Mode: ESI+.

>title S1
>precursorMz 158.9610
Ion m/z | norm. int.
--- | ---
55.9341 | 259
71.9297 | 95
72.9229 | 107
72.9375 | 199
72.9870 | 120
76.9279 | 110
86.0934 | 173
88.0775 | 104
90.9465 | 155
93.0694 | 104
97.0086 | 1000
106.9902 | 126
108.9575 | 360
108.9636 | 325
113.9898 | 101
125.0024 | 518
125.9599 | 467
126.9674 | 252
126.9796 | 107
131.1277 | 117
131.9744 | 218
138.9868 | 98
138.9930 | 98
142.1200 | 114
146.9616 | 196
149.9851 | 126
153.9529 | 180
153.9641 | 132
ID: Reads as inorganic or metal-containing ion. It comes off at 426 s.

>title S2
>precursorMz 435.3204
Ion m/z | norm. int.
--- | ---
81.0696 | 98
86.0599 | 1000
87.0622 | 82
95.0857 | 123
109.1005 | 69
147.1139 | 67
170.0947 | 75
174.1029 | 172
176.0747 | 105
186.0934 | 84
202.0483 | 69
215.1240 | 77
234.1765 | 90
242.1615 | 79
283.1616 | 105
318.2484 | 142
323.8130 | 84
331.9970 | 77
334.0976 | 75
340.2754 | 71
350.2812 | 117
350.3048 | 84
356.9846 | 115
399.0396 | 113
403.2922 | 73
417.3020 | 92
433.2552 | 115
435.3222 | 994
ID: Ion formula probably C25H43N2O4+. It comes off at 427 s.
Assigned peaks: 81.0696 C6H9+; 86.0599 C4H8NO+; 95.0857 C7H11+; 109.1005 C8H13+; 174.1029 C12H14O+•; 350.2812 C22H38O3+•; 350.3048 C22H40NO2+ (loss of C3H3NO2); 435.3222 C25H43N2O4+ (precursor)

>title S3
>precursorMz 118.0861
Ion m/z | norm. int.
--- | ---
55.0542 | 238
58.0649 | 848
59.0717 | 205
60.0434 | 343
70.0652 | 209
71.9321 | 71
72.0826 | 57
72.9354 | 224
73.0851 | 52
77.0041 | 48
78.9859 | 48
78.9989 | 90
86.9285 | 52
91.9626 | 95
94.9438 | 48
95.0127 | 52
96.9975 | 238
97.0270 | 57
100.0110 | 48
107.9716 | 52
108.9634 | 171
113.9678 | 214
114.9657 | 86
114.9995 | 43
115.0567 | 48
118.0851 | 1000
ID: Ion formula C5H12NO2+; adduct and structure open. It comes off at 428 s.

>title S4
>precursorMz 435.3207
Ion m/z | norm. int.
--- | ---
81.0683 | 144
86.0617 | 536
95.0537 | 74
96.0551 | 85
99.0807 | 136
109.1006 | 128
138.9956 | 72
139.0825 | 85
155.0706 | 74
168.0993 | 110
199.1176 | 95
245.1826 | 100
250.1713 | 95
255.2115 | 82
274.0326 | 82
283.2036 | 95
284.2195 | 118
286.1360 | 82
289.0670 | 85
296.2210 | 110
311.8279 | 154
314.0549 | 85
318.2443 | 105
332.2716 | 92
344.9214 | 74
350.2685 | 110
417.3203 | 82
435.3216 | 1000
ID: By mass alone: 155.0706 C8H11O3+, 109.1006 C8H13+, 99.0807 C6H11O+, 96.0551 C4H6N3+. It comes off at 428 s.

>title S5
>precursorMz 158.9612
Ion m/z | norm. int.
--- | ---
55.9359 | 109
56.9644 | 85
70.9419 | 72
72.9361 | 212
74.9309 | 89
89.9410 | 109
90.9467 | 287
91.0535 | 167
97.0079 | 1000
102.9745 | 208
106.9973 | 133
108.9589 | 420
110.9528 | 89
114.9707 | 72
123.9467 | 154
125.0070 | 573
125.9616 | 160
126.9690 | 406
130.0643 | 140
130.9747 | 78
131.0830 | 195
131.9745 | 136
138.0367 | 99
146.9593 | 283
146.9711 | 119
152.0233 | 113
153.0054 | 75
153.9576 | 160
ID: Reads as inorganic or metal-containing ion. It comes off at 429 s.

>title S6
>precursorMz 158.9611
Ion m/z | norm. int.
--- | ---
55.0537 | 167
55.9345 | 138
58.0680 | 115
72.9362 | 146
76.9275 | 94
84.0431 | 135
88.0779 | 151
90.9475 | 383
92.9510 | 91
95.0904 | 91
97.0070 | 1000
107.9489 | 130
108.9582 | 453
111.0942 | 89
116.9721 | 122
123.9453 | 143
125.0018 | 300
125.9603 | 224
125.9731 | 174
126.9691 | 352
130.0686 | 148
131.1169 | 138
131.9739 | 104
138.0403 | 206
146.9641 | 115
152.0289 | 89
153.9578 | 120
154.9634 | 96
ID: Reads as inorganic or metal-containing ion. This scan alone may not settle the call. It comes off at 430 s.

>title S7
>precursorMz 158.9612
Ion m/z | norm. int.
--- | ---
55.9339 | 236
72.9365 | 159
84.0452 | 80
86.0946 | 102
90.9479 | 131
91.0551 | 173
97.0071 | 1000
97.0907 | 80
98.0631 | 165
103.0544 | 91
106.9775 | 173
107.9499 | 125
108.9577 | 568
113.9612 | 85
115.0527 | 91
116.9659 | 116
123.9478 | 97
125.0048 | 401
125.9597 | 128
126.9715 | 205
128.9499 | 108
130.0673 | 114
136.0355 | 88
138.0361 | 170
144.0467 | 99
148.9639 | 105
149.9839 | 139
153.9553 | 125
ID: Reads as inorganic or metal-containing ion. It comes off at 432 s.

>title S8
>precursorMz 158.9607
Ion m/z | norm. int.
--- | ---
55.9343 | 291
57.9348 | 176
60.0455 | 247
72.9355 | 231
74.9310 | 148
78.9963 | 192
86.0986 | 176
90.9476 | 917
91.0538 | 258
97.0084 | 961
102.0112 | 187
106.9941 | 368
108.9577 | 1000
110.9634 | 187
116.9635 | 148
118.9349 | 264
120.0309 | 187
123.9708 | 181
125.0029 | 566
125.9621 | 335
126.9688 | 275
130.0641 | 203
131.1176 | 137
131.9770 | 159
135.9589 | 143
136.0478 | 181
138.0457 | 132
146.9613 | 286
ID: Reads as inorganic or metal-containing ion. It comes off at 434 s.

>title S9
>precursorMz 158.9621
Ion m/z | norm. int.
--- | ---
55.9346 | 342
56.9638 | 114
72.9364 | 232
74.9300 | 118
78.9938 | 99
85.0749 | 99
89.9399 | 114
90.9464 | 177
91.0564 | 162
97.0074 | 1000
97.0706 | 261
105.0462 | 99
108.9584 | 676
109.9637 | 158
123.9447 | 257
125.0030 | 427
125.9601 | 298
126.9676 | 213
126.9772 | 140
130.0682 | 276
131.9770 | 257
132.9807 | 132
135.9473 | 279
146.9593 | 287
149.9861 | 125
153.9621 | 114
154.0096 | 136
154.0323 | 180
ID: Reads as inorganic or metal-containing ion. It comes off at 436 s.

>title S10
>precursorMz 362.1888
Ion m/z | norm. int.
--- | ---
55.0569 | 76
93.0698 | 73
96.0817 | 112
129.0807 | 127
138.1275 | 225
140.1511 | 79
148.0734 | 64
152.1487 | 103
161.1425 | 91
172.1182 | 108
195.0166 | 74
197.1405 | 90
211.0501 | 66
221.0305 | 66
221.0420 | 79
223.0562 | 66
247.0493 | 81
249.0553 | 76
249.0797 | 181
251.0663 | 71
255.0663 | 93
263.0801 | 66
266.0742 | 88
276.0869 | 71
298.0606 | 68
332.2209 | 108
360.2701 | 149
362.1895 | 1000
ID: By mass alone: 138.1275 C9H16N+, 96.0817 C6H10N+, 93.0698 C7H9+. It comes off at 437 s.

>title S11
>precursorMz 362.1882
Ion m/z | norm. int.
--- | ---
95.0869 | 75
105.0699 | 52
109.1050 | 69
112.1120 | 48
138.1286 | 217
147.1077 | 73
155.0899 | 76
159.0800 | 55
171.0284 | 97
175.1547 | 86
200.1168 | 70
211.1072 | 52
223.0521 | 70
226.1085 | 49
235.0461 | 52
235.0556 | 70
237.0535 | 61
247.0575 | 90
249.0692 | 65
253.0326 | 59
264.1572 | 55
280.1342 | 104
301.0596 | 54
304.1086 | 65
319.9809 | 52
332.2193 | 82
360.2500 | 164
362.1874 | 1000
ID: By mass alone: 112.1120 C7H14N+, 105.0699 C8H9+. It comes off at 438 s.

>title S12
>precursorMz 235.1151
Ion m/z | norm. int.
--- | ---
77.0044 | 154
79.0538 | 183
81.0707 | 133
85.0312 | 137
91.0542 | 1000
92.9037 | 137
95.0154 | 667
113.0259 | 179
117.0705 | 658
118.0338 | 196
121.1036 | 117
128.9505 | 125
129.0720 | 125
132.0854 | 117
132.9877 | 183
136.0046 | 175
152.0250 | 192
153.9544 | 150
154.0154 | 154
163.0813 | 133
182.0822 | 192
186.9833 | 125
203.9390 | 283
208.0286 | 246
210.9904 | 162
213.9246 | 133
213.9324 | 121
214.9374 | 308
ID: By mass alone: 117.0705 C9H9+, 91.0542 C7H7+, 81.0707 C6H9+, 79.0538 C6H7+. Possible markers: 91.0542 (benzyl or tropylium). It comes off at 439 s.

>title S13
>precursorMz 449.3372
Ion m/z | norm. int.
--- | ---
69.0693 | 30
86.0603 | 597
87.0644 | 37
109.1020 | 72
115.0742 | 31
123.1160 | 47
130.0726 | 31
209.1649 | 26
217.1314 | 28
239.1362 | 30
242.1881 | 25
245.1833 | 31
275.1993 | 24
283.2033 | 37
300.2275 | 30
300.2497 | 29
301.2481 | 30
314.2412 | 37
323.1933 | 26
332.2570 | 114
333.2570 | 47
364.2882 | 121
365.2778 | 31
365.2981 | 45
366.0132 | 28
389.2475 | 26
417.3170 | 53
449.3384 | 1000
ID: Ion formula probably C26H45N2O4+. It comes off at 439 s.
Assigned peaks: 69.0693 C5H9+; 86.0603 C4H8NO+; 109.1020 C8H13+; 123.1160 C9H15+; 209.1649 C12H21N2O+; 275.1993 C18H27O2+ (loss of C8H18N2O2); 301.2481 C16H33N2O3+ (loss of C10H12O); 332.2570 C21H34NO2+ (loss of C5H11NO2); 333.2570 C25H33+ (loss of CH12N2O4); 364.2882 C25H36N2+•; 365.2778 C21H37N2O3+ (loss of C5H8O); 449.3384 C26H45N2O4+ (precursor)

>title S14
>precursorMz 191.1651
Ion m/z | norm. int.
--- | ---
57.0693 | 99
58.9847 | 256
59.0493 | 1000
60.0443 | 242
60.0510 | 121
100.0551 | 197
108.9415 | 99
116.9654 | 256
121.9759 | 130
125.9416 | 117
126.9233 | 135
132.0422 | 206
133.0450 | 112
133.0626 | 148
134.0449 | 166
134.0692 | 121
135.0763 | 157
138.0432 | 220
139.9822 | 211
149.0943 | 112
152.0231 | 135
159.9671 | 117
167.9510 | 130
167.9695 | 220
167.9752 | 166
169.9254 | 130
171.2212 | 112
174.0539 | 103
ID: Ion formula probably C10H23O3+. This scan alone may not settle the call. Much of the strong signal is not assigned to this ion. It comes off at 443 s.

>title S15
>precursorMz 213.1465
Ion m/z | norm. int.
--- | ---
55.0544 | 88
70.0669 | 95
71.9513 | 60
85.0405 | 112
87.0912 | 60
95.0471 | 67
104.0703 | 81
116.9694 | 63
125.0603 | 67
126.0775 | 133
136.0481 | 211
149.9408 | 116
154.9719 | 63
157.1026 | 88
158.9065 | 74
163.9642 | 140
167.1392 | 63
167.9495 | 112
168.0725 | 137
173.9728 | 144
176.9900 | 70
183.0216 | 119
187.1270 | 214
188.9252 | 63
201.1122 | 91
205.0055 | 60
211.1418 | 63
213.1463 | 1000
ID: No annotation. It comes off at 444 s.

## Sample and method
Organism: Dictyotales
Acquired on: UHPLC-ESI-MS qTof
Preparation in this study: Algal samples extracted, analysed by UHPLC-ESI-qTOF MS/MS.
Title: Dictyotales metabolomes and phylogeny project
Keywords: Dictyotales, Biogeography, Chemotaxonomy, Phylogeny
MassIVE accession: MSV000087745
